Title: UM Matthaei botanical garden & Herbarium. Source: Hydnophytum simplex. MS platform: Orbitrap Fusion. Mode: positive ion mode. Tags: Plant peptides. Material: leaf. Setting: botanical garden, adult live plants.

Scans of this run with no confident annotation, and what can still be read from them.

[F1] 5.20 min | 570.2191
91.055 999 C7H7+
85.029 727 C4H5O2+
145.050 629 C6H9O4+
127.039 314 C6H7O3+
97.029 165 C5H5O2+
163.060 162 C6H11O5+
229.086 43 C14H13O3+
109.029 37
61.029 33
69.034 32
99.044 22
73.029 15
57.034 11
Identity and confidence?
[M+NH4]+ of C26H32O13; a weak lead is O=C(OCc1ccccc1)c1ccccc1OC1OC(COC2OC(CO)C(O)C(O)C2O)C(O)C(O)C1O or something close to it.
Candidates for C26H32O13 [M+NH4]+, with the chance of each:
- O=C(OCc1ccccc1)c1ccccc1OC1OC(COC2OC(CO)C(O)C(O)C2O)C(O)C(O)C1O, p=0.18
- none of these, p=0.82

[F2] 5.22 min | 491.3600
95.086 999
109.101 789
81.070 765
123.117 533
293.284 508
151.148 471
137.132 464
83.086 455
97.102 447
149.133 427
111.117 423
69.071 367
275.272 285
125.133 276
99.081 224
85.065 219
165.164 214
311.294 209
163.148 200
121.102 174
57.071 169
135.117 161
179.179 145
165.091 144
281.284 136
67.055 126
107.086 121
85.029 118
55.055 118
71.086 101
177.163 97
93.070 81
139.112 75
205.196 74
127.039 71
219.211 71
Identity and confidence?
Losses from the precursor: C6H12O6 to 311.294. By mass alone: 165.164 C12H21+, 163.148 C12H19+, 151.148 C11H19+, 149.133 C11H17+, 137.132 C10H17+, 135.117 C10H15+, 127.039 C6H7O3+, 125.133 C9H17+, 123.117 C9H15+, 121.102 C9H13+, 111.117 C8H15+, 109.101 C8H13+, 107.086 C8H11+, 99.081 C6H11O+, 97.102 C7H13+, 95.086 C7H11+, 93.070 C7H9+, 85.065 C5H9O+, 85.029 C4H5O2+, 83.086 C6H11+, 81.070 C6H9+, 71.086 C5H11+, 69.071 C5H9+, 67.055 C5H7+, 57.071 C4H9+, 55.055 C4H7+. Tentative formulas, best first: C26H51O8+ 0.38; C27H47N4O4+ 0.08. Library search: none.

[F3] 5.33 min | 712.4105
335.258 999 C21H35O3+
317.248 754 C21H33O2+
229.144 336 C12H21O4+
193.122 242 C12H17O2+
151.112 179 C10H15O+
215.129 142 C11H19O4+
353.270 140 C21H37O4+
165.128 130 C11H17O+
123.118 116 C9H15+
179.108 106 C11H15O2+
147.117 85 C11H15+
169.123 83 C10H17O2+
135.117 71 C10H15+
195.139 62 C12H19O2+
109.102 57 C8H13+
317.283 49 C22H37O+
133.101 47 C10H13+
121.102 44
277.217 41 C18H29O2+
371.277 39
107.087 38
81.071 37
560.252 37
614.477 34
58.927 30
63.990 26
Identity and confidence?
Ion formula probably C33H62NO15+.
Candidates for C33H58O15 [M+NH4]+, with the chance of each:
- CC(CCCCCCCCCCCCCC1OC(=O)C(C)C1C(=O)OC1OC(CO)C(O)C(O)C1O)OC1OC(CO)C(O)C(O)C1O, p=0.40
- none of these, p=0.60

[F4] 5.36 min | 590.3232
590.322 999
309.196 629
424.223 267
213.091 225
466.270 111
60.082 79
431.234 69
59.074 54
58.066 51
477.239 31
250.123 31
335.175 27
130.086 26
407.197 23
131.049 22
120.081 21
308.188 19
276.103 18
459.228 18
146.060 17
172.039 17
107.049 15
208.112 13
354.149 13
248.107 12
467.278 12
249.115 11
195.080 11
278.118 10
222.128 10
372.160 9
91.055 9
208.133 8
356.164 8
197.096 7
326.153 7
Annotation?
By mass alone: 60.082 C3H10N+, 58.066 C3H8N+. No formula scored well. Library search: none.

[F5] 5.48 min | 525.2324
525.230 999 C24H38NaO11+ (precursor)
481.241 362 C23H38NaO9+ loss of CO2
277.178 94 C15H26NaO3+
507.218 61 C24H36NaO10+ loss of H2O
289.053 47 C9H14NaO9+
313.237 46
439.232 42
81.070 34 C6H9+
203.178 33
109.102 31 C8H13+
463.227 31
245.064 25 C8H14NaO7+
239.200 24 C15H27O2+
318.151 23
175.039 23 C10H7O3+
221.192 22
349.392 21
280.309 21
123.116 20 C9H15+
Best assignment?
Ion C24H38NaO11+, likely [M+Na]+ of C24H38O11; structure open.

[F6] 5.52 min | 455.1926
207.138 999 C13H19O2+
109.101 154 C8H13+
189.128 133 C13H17O+
161.133 118 C12H17+
205.159 103 C14H21O+
107.086 65 C8H11+
99.045 47 C5H7O2+
177.128 45 C12H17O+
147.117 43 C11H15+
159.117 43 C12H15+
409.348 40
121.065 36
127.039 29
95.086 27
147.081 27
85.029 26
119.086 25
171.117 25
123.118 23
95.050 23
105.071 23
207.065 19
81.070 19
203.181 19
133.102 18
69.034 16
278.029 14
71.050 14
175.148 14
135.118 14
145.050 14
133.065 13
109.029 13
376.047 13
83.087 12
254.915 12
What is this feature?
Ion formula probably C22H31O10+.

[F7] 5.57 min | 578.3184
151.112 999 C10H15O+
59.050 262 C3H7O+
123.117 209 C9H15+
109.065 179 C7H9O+
135.117 137 C10H15+
93.070 93 C7H9+
109.102 81 C8H13+
145.050 70 C6H9O4+
201.164 65 C15H21+
85.029 52 C4H5O2+
133.102 51 C10H13+
107.086 50 C8H11+
219.175 44 C15H23O+
123.081 41 C8H11O+
145.102 37
175.148 33
127.040 31
85.065 30
163.060 27
159.117 24
541.225 23
335.255 23
137.096 21
403.830 20
95.049 19
69.071 18
363.851 16
283.221 15
296.216 14
95.086 14
92.068 13
78.038 13
Annotation?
Ion formula probably C27H48NO12+.

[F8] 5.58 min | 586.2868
303.123 999 C17H19O5+
167.070 403 C9H11O3+
137.060 362 C8H9O2+
271.097 113 C16H15O4+
315.122 57 C18H19O5+
151.075 45 C9H11O2+
243.101 41 C15H15O3+
163.076 33
153.055 31
586.294 22
127.039 18
161.060 15
225.091 15
149.060 14
327.808 13
211.076 13
275.128 12
528.618 12
502.762 12
229.121 12
Identity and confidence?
Ion C28H44NO12+, likely [M+NH4]+ of C28H40O12; structure open.

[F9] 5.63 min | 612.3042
137.060 999 C8H9O2+
189.091 606 C12H13O2+
311.128 568 C19H19O4+
341.138 525
175.075 477 C11H11O2+
323.128 470 C20H19O4+
187.075 360 C12H11O2+
217.086 164 C13H13O3+
291.102 126 C19H15O3+
153.055 102 C8H9O3+
205.087 101 C12H13O3+
253.215 101
163.075 95 C10H11O2+
304.051 88 C7H14NO12+
271.098 83 C16H15O4+
279.102 75 C18H15O3+
270.091 75 C19H12NO+
207.103 68 C12H15O3+
235.205 66 C16H27O+
329.139 64 C19H21O5+
157.064 62 C11H9O+
85.029 62 C4H5O2+
473.571 60
79.872 57
408.059 57
88.885 44
What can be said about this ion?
Ion C30H46NO12+, likely [M+NH4]+ of C30H42O12; structure open.
Candidates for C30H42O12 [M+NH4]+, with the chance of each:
- CCCCOC(c1ccc(O)c(OC)c1)C1COC(c2ccc(O)c(OC)c2)C1COC1OC(CO)C(O)C(O)C1O, p=0.34
- CCCCOC(c1ccc(O)c(OC)c1)C1COC(c2ccc(OC3OC(CO)C(O)C(O)C3O)c(OC)c2)C1CO (in silico), p=0.05
- none of these, p=0.61

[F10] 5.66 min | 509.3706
293.283 999
95.086 698 C7H11+
137.132 641 C10H17+
109.101 607 C8H13+
149.133 570 C11H17+
81.070 524 C6H9+
123.117 454 C9H15+
275.274 441 C20H35+
83.086 434 C6H11+
167.143 374 C11H19O+
111.117 374 C8H15+
151.148 318 C11H19+
125.132 309 C9H17+
97.102 244 C7H13+
69.071 240 C5H9+
163.148 180 C12H19+
465.210 173
155.143 154 C10H19O+
179.180 138 C13H23+
177.164 137 C13H21+
139.148 137 C10H19+
165.163 136 C12H21+
169.159 126 C11H21O+
85.065 117 C5H9O+
121.102 110 C9H13+
219.210 101
135.117 98 C10H15+
57.071 93 C4H9+
85.029 91 C4H5O2+
145.049 87 C6H9O4+
99.081 86 C6H11O+
107.086 82 C8H11+
419.315 80 C26H43O4+ loss of H10O5
93.070 74 C7H9+
67.055 73 C5H7+
193.195 71 C14H25+
Annotation?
Ion formula probably C26H53O9+.

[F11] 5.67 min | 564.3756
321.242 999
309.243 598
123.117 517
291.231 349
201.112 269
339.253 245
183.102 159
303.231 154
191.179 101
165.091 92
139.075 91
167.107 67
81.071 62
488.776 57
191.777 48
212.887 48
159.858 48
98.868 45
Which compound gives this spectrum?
By mass alone: 123.117 C9H15+, 81.071 C6H9+. No formula scored well. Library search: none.

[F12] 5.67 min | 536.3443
321.242 999
123.117 836 C9H15+
309.242 698 C19H33O3+
291.232 421 C19H31O2+
201.112 340 C10H17O4+
339.253 274 C20H35O4+
303.231 221
183.102 202 C10H15O3+
165.091 129 C10H13O2+
336.736 85
139.076 83 C8H11O2+
155.107 66 C9H15O2+
191.179 64 C14H23+
81.070 64 C6H9+
95.086 60 C7H11+
336.703 52
109.102 51 C8H13+
161.132 50 C12H17+
73.048 36
Which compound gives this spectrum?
Ion formula probably C26H50NO10+. Another ion of the same compound would help confirm this.

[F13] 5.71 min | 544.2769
329.175 999
347.185 911 C20H27O5+
301.180 305 C19H25O3+
273.185 190 C18H25O2+
365.196 47 C20H29O6+
229.194 27
301.148 23
334.189 14
168.164 13
330.177 12
533.106 12
88.077 11
77.046 11
What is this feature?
Ion C26H42NO11+, likely [M+NH4]+ of C26H38O11; structure open.

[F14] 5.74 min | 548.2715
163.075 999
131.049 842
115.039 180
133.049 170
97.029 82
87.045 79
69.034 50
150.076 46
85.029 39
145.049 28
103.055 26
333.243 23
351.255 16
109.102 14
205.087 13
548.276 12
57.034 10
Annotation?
Tentative formulas, best first: C25H42NO12+ 0.88. Top candidate: [M+NH4]+ of C25H38O12. If C25H42NO12+: fragment formulas: 163.075 C10H11O2+, 150.076 C5H12NO4+, 133.049 C5H9O4+, 131.049 C9H7O+, 115.039 C5H7O3+, 97.029 C5H5O2+, 87.045 C4H7O2+, 69.034 C4H5O+. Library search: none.

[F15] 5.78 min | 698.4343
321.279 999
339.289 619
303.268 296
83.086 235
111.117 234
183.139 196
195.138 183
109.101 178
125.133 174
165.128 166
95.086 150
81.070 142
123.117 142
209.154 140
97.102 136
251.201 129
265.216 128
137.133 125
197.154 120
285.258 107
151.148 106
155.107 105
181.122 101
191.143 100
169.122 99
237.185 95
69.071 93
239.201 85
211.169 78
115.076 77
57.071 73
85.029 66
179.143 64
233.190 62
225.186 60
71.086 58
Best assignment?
Tentative formulas, best first: C33H64NO14+ 0.62. Top candidate: [M+NH4]+ of C33H60O14. If C33H64NO14+: fragments: 339.289 C21H39O3+, 321.279 C21H37O2+, 303.268 C21H35O+, 285.258 C21H33+, 265.216 C17H29O2+, 251.201 C16H27O2+, 239.201 C15H27O2+, 237.185 C15H25O2+, 233.190 C16H25O+, 211.169 C13H23O2+, 209.154 C13H21O2+, 197.154 C12H21O2+, 195.138 C12H19O2+, 191.143 C13H19O+, 183.139 C11H19O2+, 181.122 C11H17O2+, 179.143 C12H19O+, 169.122 C10H17O2+, 165.128 C11H17O+, 155.107 C9H15O2+, 151.148 C11H19+, 137.133 C10H17+, 125.133 C9H17+, 123.117 C9H15+, 115.076 C6H11O2+, 111.117 C8H15+, 109.101 C8H13+, 97.102 C7H13+, 95.086 C7H11+, 85.029 C4H5O2+, 83.086 C6H11+, 81.070 C6H9+, 71.086 C5H11+, 69.071 C5H9+, 57.071 C4H9+. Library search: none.

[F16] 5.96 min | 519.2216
519.220 999 C25H36NaO10+ (precursor)
205.047 155 C9H10NaO4+
266.076 140 C11H15NaO6+•
267.084 21 C11H16NaO6+
266.050 11
415.136 10 C20H24NaO8+
137.059 9
255.029 8
139.997 8
75.975 7
Annotation?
Ion formula probably C25H36NaO10+. This scan alone may not settle the call.
